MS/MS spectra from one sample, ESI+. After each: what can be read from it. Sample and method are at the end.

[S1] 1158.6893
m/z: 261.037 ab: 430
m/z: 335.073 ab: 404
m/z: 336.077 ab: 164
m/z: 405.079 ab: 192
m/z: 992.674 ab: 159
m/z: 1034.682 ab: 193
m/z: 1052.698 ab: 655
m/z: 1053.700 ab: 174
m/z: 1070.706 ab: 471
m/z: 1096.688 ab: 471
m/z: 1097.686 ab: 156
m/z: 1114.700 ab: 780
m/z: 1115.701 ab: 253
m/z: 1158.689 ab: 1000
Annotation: Neutral losses: CO2 to 1114.700. Retention 6.7 min.

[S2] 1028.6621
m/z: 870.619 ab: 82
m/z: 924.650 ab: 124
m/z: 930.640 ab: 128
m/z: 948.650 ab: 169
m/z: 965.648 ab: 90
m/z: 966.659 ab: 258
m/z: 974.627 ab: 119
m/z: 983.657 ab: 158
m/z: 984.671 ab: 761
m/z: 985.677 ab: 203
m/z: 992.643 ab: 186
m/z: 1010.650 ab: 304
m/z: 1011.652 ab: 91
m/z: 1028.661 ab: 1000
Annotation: C53H94N3O16+; most likely C53H93N3O16 as [M+H]+. No structure assigned. (p = 0.70). Retention 6.4 min.
Assigned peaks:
- 924.650: C50H90N3O12+
- 930.640: C52H88N3O11+ (loss of CH6O5)
- 948.650: C52H90N3O12+ (loss of CH4O4)
- 966.659: C52H92N3O13+ (loss of CH2O3)
- 974.627: C53H88N3O13+ (loss of 3 H2O)
- 984.671: C52H94N3O14+ (loss of CO2)
- 992.643: C53H90N3O14+ (loss of 2 H2O)
- 1010.650: C53H92N3O15+ (loss of H2O)
- 1028.661: C53H94N3O16+ precursor

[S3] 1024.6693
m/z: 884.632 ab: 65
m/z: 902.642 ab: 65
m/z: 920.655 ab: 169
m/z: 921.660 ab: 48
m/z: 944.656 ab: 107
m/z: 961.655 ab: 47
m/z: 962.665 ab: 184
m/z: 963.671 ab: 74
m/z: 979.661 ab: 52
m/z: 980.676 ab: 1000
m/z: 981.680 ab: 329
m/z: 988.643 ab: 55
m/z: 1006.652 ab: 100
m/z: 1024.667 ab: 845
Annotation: C54H94N3O15+; most likely C54H93N3O15 as [M+H]+. No structure assigned. (p = 0.72). Retention 6.6 min.
Assigned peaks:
- 920.655: C51H90N3O11+
- 944.656: C53H90N3O11+ (loss of CH4O4)
- 962.665: C53H92N3O12+ (loss of CH2O3)
- 980.676: C53H94N3O13+ (loss of CO2)
- 988.643: C54H90N3O13+ (loss of 2 H2O)
- 1006.652: C54H92N3O14+ (loss of H2O)
- 1024.667: C54H94N3O15+ precursor

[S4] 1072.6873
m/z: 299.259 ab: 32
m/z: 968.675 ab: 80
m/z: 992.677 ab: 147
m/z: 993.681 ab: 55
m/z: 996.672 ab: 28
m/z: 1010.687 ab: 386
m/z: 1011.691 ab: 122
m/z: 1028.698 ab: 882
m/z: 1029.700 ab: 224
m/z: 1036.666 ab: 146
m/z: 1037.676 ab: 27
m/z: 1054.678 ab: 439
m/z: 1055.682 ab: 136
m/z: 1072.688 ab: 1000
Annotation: C55H98N3O17+; most likely C55H97N3O17 as [M+H]+. No structure assigned. (p = 0.88). Retention 6.8 min.
Assigned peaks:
- 968.675: C52H94N3O13+
- 992.677: C54H94N3O13+ (loss of CH4O4)
- 1010.687: C54H96N3O14+ (loss of CH2O3)
- 1028.698: C54H98N3O15+ (loss of CO2)
- 1036.666: C55H94N3O15+ (loss of 2 H2O)
- 1054.678: C55H96N3O16+ (loss of H2O)
- 1072.688: C55H98N3O17+ precursor

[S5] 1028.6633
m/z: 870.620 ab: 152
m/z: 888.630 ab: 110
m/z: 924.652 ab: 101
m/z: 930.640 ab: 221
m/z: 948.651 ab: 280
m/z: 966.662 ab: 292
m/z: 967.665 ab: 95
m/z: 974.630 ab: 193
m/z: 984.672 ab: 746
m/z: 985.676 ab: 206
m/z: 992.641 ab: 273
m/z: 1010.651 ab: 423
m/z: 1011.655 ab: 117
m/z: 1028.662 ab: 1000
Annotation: C53H94N3O16+; most likely C53H93N3O16 as [M+H]+. No structure assigned. (p = 0.70). Retention 6.5 min.
Assigned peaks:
- 870.620: C50H84N3O9+
- 924.652: C50H90N3O12+
- 930.640: C52H88N3O11+ (loss of CH6O5)
- 948.651: C52H90N3O12+ (loss of CH4O4)
- 966.662: C52H92N3O13+ (loss of CH2O3)
- 974.630: C53H88N3O13+ (loss of 3 H2O)
- 984.672: C52H94N3O14+ (loss of CO2)
- 992.641: C53H90N3O14+ (loss of 2 H2O)
- 1010.651: C53H92N3O15+ (loss of H2O)
- 1028.662: C53H94N3O16+ precursor

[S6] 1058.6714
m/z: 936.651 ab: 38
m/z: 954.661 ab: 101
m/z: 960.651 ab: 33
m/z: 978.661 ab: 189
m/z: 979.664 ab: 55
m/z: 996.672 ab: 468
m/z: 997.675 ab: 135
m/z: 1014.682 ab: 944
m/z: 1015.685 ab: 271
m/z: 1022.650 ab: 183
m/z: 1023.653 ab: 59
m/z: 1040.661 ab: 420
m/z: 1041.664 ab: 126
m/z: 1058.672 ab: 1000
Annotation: Likely Niphithricin A, Copiamycin, CNC(=N)NCCCC=CCCCC(C)CC(C)C1OC(=O)C=CC(C)C(O)CC(O)C(C)C(O)CCC(C)C(O)CC2(O)OC(CC(OC(=O)CC(=O)O)CC(O)CC(O)C(C)C(O)C=CC1C)CC(O)C2O or a close isomer (C54H95N3O17, [M+H]+). Class: Macrolides and analogues. (p = 0.77). Retention 6.4 min.
Assigned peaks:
- 954.661: C51H92N3O13+
- 978.661: C53H92N3O13+ (loss of CH4O4)
- 996.672: C53H94N3O14+ (loss of CH2O3)
- 1014.682: C53H96N3O15+ (loss of CO2)
- 1022.650: C54H92N3O15+ (loss of 2 H2O)
- 1040.661: C54H94N3O16+ (loss of H2O)
- 1058.672: C54H96N3O17+ precursor
Structure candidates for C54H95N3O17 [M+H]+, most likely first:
- Niphithricin A, Copiamycin, CNC(=N)NCCCC=CCCCC(C)CC(C)C1OC(=O)C=CC(C)C(O)CC(O)C(C)C(O)CCC(C)C(O)CC2(O)OC(CC(OC(=O)CC(=O)O)CC(O)CC(O)C(C)C(O)C=CC1C)CC(O)C2O 36%
- something else 64%

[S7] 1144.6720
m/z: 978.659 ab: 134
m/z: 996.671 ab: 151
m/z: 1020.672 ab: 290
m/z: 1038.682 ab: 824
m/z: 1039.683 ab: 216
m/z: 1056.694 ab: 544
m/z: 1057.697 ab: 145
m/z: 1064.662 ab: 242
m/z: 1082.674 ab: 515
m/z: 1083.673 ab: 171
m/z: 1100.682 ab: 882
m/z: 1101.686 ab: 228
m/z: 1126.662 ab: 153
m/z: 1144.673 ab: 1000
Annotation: Best ion formula, uncertain: C57H98N3O20+. (p = 0.54). Retention 6.7 min.
Assigned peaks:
- 996.671: C53H94N3O14+
- 1020.672: C55H94N3O14+
- 1038.682: C55H96N3O15+
- 1056.694: C55H98N3O16+ (loss of C2O4)
- 1064.662: C56H94N3O16+ (loss of CH4O4)
- 1082.674: C56H96N3O17+ (loss of CH2O3)
- 1100.682: C56H98N3O18+ (loss of CO2)
- 1126.662: C57H96N3O19+ (loss of H2O)
- 1144.673: C57H98N3O20+ precursor

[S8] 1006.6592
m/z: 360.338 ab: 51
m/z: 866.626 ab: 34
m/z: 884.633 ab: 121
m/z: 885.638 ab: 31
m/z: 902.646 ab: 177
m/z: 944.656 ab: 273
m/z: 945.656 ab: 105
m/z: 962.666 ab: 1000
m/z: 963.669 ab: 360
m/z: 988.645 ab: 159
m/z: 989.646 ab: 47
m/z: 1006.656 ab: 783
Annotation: Neutral losses: H2O to 988.645, CO2 to 962.666. Retention 6.8 min.

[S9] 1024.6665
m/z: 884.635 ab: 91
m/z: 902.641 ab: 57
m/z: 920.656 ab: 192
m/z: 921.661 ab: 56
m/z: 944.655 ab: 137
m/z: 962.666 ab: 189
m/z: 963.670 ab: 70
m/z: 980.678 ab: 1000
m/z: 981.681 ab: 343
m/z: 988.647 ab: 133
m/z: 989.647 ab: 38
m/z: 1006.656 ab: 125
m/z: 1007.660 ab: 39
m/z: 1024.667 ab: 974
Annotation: C54H94N3O15+; most likely C54H93N3O15 as [M+H]+. No structure assigned. (p = 0.72). Retention 6.8 min.
Assigned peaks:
- 920.656: C51H90N3O11+
- 944.655: C53H90N3O11+ (loss of CH4O4)
- 962.666: C53H92N3O12+ (loss of CH2O3)
- 980.678: C53H94N3O13+ (loss of CO2)
- 988.647: C54H90N3O13+ (loss of 2 H2O)
- 1006.656: C54H92N3O14+ (loss of H2O)
- 1024.667: C54H94N3O15+ precursor

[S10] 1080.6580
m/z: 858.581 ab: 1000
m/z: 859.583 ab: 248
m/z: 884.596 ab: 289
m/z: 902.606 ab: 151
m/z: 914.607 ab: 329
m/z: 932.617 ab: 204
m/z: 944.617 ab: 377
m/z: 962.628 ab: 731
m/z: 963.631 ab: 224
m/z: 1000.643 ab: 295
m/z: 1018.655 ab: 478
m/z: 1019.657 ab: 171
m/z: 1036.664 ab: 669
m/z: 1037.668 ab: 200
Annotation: Likely Niphithricin A, Copiamycin, CNC(=N)NCCCC=CCCCC(C)CC(C)C1OC(=O)C=CC(C)C(O)CC(O)C(C)C(O)CCC(C)C(O)CC2(O)OC(CC(OC(=O)CC(=O)O)CC(O)CC(O)C(C)C(O)C=CC1C)CC(O)C2O or a close isomer (C54H95N3O17, [M+Na]+). (p = 0.78). Retention 6.6 min.
Assigned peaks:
- 1000.643: C53H91N3NaO13+ (loss of CH4O4)
- 1018.655: C53H93N3NaO14+ (loss of CH2O3)
- 1036.664: C53H95N3NaO15+ (loss of CO2)
Structure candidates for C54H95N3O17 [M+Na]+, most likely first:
- Niphithricin A, Copiamycin, CNC(=N)NCCCC=CCCCC(C)CC(C)C1OC(=O)C=CC(C)C(O)CC(O)C(C)C(O)CCC(C)C(O)CC2(O)OC(CC(OC(=O)CC(=O)O)CC(O)CC(O)C(C)C(O)C=CC1C)CC(O)C2O 13%
- something else 87%

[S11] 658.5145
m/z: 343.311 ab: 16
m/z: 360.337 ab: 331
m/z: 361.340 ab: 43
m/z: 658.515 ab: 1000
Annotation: Best ion formula, uncertain: C39H68N3O5+. (p = 0.51). Retention 6.5 min.
Assigned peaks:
- 343.311: C23H39N2+
- 360.337: C23H42N3+
- 658.515: C39H68N3O5+ precursor

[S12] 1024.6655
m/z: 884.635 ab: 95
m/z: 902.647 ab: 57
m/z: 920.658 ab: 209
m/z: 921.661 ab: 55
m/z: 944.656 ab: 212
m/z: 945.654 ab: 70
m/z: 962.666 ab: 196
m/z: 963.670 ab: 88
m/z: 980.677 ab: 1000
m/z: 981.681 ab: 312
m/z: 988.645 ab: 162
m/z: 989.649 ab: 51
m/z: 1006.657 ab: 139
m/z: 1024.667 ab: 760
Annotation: C54H94N3O15+; most likely C54H93N3O15 as [M+H]+. No structure assigned. (p = 0.72). Retention 6.7 min.
Assigned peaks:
- 884.635: C51H86N3O9+
- 920.658: C51H90N3O11+
- 944.656: C53H90N3O11+ (loss of CH4O4)
- 962.666: C53H92N3O12+ (loss of CH2O3)
- 980.677: C53H94N3O13+ (loss of CO2)
- 988.645: C54H90N3O13+ (loss of 2 H2O)
- 1006.657: C54H92N3O14+ (loss of H2O)
- 1024.667: C54H94N3O15+ precursor

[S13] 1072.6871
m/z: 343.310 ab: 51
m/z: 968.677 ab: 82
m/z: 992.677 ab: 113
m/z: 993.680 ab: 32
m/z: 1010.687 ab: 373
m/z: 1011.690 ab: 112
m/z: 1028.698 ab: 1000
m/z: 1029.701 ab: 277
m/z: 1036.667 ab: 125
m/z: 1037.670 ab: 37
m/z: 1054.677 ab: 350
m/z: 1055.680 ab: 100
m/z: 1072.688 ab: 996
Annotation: C55H98N3O17+; most likely C55H97N3O17 as [M+H]+. No structure assigned. (p = 0.89). Retention 6.6 min.
Assigned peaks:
- 343.310: C23H39N2+
- 968.677: C52H94N3O13+
- 992.677: C54H94N3O13+ (loss of CH4O4)
- 1010.687: C54H96N3O14+ (loss of CH2O3)
- 1028.698: C54H98N3O15+ (loss of CO2)
- 1036.667: C55H94N3O15+ (loss of 2 H2O)
- 1054.677: C55H96N3O16+ (loss of H2O)
- 1072.688: C55H98N3O17+ precursor

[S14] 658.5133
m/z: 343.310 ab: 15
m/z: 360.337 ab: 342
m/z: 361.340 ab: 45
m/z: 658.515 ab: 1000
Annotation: Best ion formula, uncertain: C39H68N3O5+. (p = 0.51). Retention 6.4 min.
Assigned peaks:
- 343.310: C23H39N2+
- 360.337: C23H42N3+
- 658.515: C39H68N3O5+ precursor

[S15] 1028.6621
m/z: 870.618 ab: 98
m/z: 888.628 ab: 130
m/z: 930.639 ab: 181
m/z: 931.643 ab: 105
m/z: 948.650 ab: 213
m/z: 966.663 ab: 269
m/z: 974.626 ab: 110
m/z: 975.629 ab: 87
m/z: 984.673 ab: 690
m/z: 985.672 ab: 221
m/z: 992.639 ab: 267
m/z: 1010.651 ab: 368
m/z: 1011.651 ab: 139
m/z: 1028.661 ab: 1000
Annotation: Best ion formula, uncertain: C53H94N3O16+. (p = 0.70). Retention 6.7 min.
Assigned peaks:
- 930.639: C52H88N3O11+ (loss of CH6O5)
- 931.643: C49H91N2O14+ (loss of C4H3NO2)
- 948.650: C52H90N3O12+ (loss of CH4O4)
- 966.663: C52H92N3O13+ (loss of CH2O3)
- 974.626: C53H88N3O13+ (loss of 3 H2O)
- 984.673: C52H94N3O14+ (loss of CO2)
- 992.639: C53H90N3O14+ (loss of 2 H2O)
- 1010.651: C53H92N3O15+ (loss of H2O)
- 1028.661: C53H94N3O16+ precursor

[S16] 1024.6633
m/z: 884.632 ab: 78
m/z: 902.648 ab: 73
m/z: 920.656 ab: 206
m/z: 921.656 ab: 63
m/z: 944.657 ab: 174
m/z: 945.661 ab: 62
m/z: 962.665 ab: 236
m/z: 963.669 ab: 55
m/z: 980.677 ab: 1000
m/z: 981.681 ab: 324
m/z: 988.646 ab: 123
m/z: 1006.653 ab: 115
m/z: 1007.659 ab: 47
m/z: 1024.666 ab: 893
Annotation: C54H94N3O15+; most likely C54H93N3O15 as [M+H]+. No structure assigned. (p = 0.72). Retention 6.7 min.
Assigned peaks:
- 920.656: C51H90N3O11+
- 944.657: C53H90N3O11+ (loss of CH4O4)
- 962.665: C53H92N3O12+ (loss of CH2O3)
- 980.677: C53H94N3O13+ (loss of CO2)
- 988.646: C54H90N3O13+ (loss of 2 H2O)
- 1006.653: C54H92N3O14+ (loss of H2O)
- 1024.666: C54H94N3O15+ precursor

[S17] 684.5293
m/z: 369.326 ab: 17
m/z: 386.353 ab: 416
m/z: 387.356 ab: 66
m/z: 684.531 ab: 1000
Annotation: Candidate ion formulas, none certain: C41H70N3O5+ (100% of fragment height). Retention 6.5 min.

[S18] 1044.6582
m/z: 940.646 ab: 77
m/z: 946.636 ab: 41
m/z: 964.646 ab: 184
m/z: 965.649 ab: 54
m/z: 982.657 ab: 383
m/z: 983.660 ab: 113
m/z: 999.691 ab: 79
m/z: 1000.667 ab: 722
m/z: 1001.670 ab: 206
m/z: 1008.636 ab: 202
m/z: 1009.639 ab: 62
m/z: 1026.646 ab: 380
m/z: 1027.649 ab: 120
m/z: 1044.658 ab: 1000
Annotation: Tentatively Neocopiamycin A, CC(CCCC=CCCCNC(=N)N)CC(C)C1OC(=O)C=CC(C)C(O)CC(O)C(C)C(O)CCC(C)C(O)CC2(O)OC(CC(OC(=O)CC(=O)O)CC(O)CC(O)C(C)C(O)C=CC1C)CC(O)C2O or a related isomer (C53H93N3O17, [M+H]+). Class: Macrolides and analogues. (p = 0.53). Retention 6.5 min.
Assigned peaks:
- 940.646: C50H90N3O13+
- 946.636: C52H88N3O12+ (loss of CH6O5)
- 964.646: C52H90N3O13+ (loss of CH4O4)
- 982.657: C52H92N3O14+ (loss of CH2O3)
- 1000.667: C52H94N3O15+ (loss of CO2)
- 1008.636: C53H90N3O15+ (loss of 2 H2O)
- 1026.646: C53H92N3O16+ (loss of H2O)
- 1044.658: C53H94N3O17+ precursor
Structure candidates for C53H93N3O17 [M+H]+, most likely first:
- Neocopiamycin A, CC(CCCC=CCCCNC(=N)N)CC(C)C1OC(=O)C=CC(C)C(O)CC(O)C(C)C(O)CCC(C)C(O)CC2(O)OC(CC(OC(=O)CC(=O)O)CC(O)CC(O)C(C)C(O)C=CC1C)CC(O)C2O 45%
- CNC(=N)NCCCC=CCCCC(C)CC(C)C1CC=CC(O)C(C)C(O)CC(O)CC(OC(=O)CC(=O)O)CC2CC(O)C(O)C(O)(CC(O)C(C)CCC(O)C(C)C(O)CC(O)C(C)C=CC(=O)O1)O2 (in silico) 3%
- something else 52%

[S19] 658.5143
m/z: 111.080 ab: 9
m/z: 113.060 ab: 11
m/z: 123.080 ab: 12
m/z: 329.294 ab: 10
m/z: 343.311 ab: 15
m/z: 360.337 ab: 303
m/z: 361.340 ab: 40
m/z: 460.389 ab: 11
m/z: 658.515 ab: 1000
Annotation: Best ion formula, uncertain: C39H68N3O5+. (p = 0.51). Retention 6.8 min.
Assigned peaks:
- 343.311: C23H39N2+
- 360.337: C23H42N3+
- 658.515: C39H68N3O5+ precursor

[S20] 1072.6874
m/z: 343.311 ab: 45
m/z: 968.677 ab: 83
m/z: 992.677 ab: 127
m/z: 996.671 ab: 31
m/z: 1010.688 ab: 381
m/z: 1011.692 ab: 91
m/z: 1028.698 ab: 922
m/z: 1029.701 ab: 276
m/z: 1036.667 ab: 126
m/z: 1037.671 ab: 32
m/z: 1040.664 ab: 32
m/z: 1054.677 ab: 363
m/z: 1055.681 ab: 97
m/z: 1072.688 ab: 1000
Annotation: C55H98N3O17+; most likely C55H97N3O17 as [M+H]+. No structure assigned. (p = 0.89). Retention 6.7 min.
Assigned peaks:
- 343.311: C23H39N2+
- 968.677: C52H94N3O13+
- 992.677: C54H94N3O13+ (loss of CH4O4)
- 1010.688: C54H96N3O14+ (loss of CH2O3)
- 1028.698: C54H98N3O15+ (loss of CO2)
- 1036.667: C55H94N3O15+ (loss of 2 H2O)
- 1054.677: C55H96N3O16+ (loss of H2O)
- 1072.688: C55H98N3O17+ precursor

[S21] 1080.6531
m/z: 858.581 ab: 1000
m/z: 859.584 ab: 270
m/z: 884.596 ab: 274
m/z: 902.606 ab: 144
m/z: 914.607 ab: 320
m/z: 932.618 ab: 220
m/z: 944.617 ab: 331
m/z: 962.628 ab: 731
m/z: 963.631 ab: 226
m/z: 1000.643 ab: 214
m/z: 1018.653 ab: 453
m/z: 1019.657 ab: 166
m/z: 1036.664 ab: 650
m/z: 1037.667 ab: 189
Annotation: Likely Niphithricin A, Copiamycin, CNC(=N)NCCCC=CCCCC(C)CC(C)C1OC(=O)C=CC(C)C(O)CC(O)C(C)C(O)CCC(C)C(O)CC2(O)OC(CC(OC(=O)CC(=O)O)CC(O)CC(O)C(C)C(O)C=CC1C)CC(O)C2O or a close isomer (C54H95N3O17, [M+Na]+). (p = 0.78). Retention 6.6 min.
Assigned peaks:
- 1000.643: C53H91N3NaO13+ (loss of CH4O4)
- 1018.653: C53H93N3NaO14+ (loss of CH2O3)
- 1036.664: C53H95N3NaO15+ (loss of CO2)
Structure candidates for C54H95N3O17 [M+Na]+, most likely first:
- Niphithricin A, Copiamycin, CNC(=N)NCCCC=CCCCC(C)CC(C)C1OC(=O)C=CC(C)C(O)CC(O)C(C)C(O)CCC(C)C(O)CC2(O)OC(CC(OC(=O)CC(=O)O)CC(O)CC(O)C(C)C(O)C=CC1C)CC(O)C2O 13%
- something else 87%

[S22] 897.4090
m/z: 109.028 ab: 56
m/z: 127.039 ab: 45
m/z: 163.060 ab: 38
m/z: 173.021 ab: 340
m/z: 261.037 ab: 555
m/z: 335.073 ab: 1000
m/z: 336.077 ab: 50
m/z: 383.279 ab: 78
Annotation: Best ion formula, uncertain: C37H70O22P+. (p = 0.61). Retention 6.8 min.
Assigned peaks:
- 109.028: C6H5O2+
- 127.039: C6H7O3+
- 173.021: C3H10O6P+
- 261.037: C6H14O9P+
- 335.073: C9H20O11P+
- 383.279: C22H39O5+
Structure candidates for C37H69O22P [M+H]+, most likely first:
- LPIM2(16:0/0:0), CCCCCCCCCCCCCCCC(=O)OCC(O)COP(=O)(O)OC1C(OC2OC(CO)C(O)C(O)C2O)C(O)C(O)C(O)C1OC1OC(CO)C(O)C(O)C1O 37%
- something else 63%

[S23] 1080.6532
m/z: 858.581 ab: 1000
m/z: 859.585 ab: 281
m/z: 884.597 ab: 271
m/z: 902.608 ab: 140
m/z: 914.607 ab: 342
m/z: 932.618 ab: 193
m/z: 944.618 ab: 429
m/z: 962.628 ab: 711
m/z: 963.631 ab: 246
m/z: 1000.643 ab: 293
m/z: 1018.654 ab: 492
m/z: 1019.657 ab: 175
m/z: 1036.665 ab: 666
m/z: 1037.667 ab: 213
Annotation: Likely Niphithricin A, Copiamycin, CNC(=N)NCCCC=CCCCC(C)CC(C)C1OC(=O)C=CC(C)C(O)CC(O)C(C)C(O)CCC(C)C(O)CC2(O)OC(CC(OC(=O)CC(=O)O)CC(O)CC(O)C(C)C(O)C=CC1C)CC(O)C2O or a close isomer (C54H95N3O17, [M+Na]+). (p = 0.78). Retention 6.5 min.
Assigned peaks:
- 1000.643: C53H91N3NaO13+ (loss of CH4O4)
- 1018.654: C53H93N3NaO14+ (loss of CH2O3)
- 1036.665: C53H95N3NaO15+ (loss of CO2)
Structure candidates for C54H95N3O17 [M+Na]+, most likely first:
- Niphithricin A, Copiamycin, CNC(=N)NCCCC=CCCCC(C)CC(C)C1OC(=O)C=CC(C)C(O)CC(O)C(C)C(O)CCC(C)C(O)CC2(O)OC(CC(OC(=O)CC(=O)O)CC(O)CC(O)C(C)C(O)C=CC1C)CC(O)C2O 13%
- something else 87%

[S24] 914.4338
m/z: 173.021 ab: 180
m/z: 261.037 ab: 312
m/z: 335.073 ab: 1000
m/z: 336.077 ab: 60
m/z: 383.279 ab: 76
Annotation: Best ion formula, uncertain: C37H73NO22P+. (p = 0.58). Retention 6.8 min.
Assigned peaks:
- 173.021: C3H10O6P+
- 261.037: C6H14O9P+
- 335.073: C9H20O11P+
- 383.279: C22H39O5+
Structure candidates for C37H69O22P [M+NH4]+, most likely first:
- LPIM2(16:0/0:0), CCCCCCCCCCCCCCCC(=O)OCC(O)COP(=O)(O)OC1C(OC2OC(CO)C(O)C(O)C2O)C(O)C(O)C(O)C1OC1OC(CO)C(O)C(O)C1O 19%
- something else 81%

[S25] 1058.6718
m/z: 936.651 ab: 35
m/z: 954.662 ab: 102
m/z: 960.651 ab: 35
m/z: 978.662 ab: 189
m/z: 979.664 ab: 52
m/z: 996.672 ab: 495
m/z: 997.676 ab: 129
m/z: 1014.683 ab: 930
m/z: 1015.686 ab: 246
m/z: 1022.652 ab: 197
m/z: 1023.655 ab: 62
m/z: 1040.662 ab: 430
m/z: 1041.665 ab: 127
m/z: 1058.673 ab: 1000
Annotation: Likely Niphithricin A, Copiamycin, CNC(=N)NCCCC=CCCCC(C)CC(C)C1OC(=O)C=CC(C)C(O)CC(O)C(C)C(O)CCC(C)C(O)CC2(O)OC(CC(OC(=O)CC(=O)O)CC(O)CC(O)C(C)C(O)C=CC1C)CC(O)C2O or a close isomer (C54H95N3O17, [M+H]+). Class: Macrolides and analogues. (p = 0.77). Retention 6.5 min.
Assigned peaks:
- 954.662: C51H92N3O13+
- 978.662: C53H92N3O13+ (loss of CH4O4)
- 996.672: C53H94N3O14+ (loss of CH2O3)
- 1014.683: C53H96N3O15+ (loss of CO2)
- 1022.652: C54H92N3O15+ (loss of 2 H2O)
- 1040.662: C54H94N3O16+ (loss of H2O)
- 1058.673: C54H96N3O17+ precursor
Structure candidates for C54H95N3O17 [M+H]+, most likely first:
- Niphithricin A, Copiamycin, CNC(=N)NCCCC=CCCCC(C)CC(C)C1OC(=O)C=CC(C)C(O)CC(O)C(C)C(O)CCC(C)C(O)CC2(O)OC(CC(OC(=O)CC(=O)O)CC(O)CC(O)C(C)C(O)C=CC1C)CC(O)C2O 36%
- something else 64%

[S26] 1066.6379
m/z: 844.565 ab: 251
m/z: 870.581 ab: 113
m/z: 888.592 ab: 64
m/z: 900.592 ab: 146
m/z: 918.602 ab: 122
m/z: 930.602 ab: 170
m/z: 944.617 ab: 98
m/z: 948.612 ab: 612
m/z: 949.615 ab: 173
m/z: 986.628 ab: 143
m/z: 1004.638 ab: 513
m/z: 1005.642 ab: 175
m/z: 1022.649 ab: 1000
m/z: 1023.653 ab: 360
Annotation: Tentatively Neocopiamycin A, CC(CCCC=CCCCNC(=N)N)CC(C)C1OC(=O)C=CC(C)C(O)CC(O)C(C)C(O)CCC(C)C(O)CC2(O)OC(CC(OC(=O)CC(=O)O)CC(O)CC(O)C(C)C(O)C=CC1C)CC(O)C2O or a related isomer (C53H93N3O17, [M+Na]+). (p = 0.50). Retention 6.4 min.
Assigned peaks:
- 986.628: C52H89N3NaO13+ (loss of CH4O4)
- 1004.638: C52H91N3NaO14+ (loss of CH2O3)
- 1022.649: C52H93N3NaO15+ (loss of CO2)
Structure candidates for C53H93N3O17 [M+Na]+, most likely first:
- Neocopiamycin A, CC(CCCC=CCCCNC(=N)N)CC(C)C1OC(=O)C=CC(C)C(O)CC(O)C(C)C(O)CCC(C)C(O)CC2(O)OC(CC(OC(=O)CC(=O)O)CC(O)CC(O)C(C)C(O)C=CC1C)CC(O)C2O 26%
- something else 74%

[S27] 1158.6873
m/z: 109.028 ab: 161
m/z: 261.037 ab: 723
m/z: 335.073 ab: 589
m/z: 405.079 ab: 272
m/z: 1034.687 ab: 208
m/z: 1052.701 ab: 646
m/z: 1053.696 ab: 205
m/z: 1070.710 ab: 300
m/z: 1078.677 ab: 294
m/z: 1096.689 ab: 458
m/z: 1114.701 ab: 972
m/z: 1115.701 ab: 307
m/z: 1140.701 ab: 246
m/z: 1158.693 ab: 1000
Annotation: Neutral losses: CO2 to 1114.701. Retention 6.7 min.

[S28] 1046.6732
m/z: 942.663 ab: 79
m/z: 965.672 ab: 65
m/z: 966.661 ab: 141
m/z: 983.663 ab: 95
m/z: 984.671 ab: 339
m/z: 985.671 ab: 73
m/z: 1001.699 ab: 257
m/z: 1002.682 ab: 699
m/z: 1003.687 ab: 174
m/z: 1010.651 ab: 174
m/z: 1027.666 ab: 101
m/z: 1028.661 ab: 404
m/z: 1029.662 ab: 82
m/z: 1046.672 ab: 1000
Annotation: Best ion formula, uncertain: C53H96N3O17+. Another ion of the same compound would help confirm this. (p = 0.66). Retention 6.7 min.
Assigned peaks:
- 942.663: C50H92N3O13+
- 966.661: C52H92N3O13+ (loss of CH4O4)
- 984.671: C52H94N3O14+ (loss of CH2O3)
- 1002.682: C52H96N3O15+ (loss of CO2)
- 1010.651: C53H92N3O15+ (loss of 2 H2O)
- 1028.661: C53H94N3O16+ (loss of H2O)
- 1046.672: C53H96N3O17+ precursor

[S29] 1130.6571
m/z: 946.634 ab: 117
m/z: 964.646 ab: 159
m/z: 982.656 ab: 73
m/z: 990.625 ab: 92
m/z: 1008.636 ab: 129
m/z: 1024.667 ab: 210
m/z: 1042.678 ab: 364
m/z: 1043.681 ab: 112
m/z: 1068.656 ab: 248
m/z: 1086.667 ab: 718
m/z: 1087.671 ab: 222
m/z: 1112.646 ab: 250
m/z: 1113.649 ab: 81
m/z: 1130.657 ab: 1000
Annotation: Neutral losses: H2O to 1112.646, CO2 to 1086.667. Retention 6.8 min.

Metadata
Organism or sample type: Streptomyces sp.
Acquired on: Q Exactive
Sample: medium: ISP-2 agar; material: culture extract; extract: methanol; method: C18 reversed phase, positive mode DDA, Q Exactive; time: 14 days
Project: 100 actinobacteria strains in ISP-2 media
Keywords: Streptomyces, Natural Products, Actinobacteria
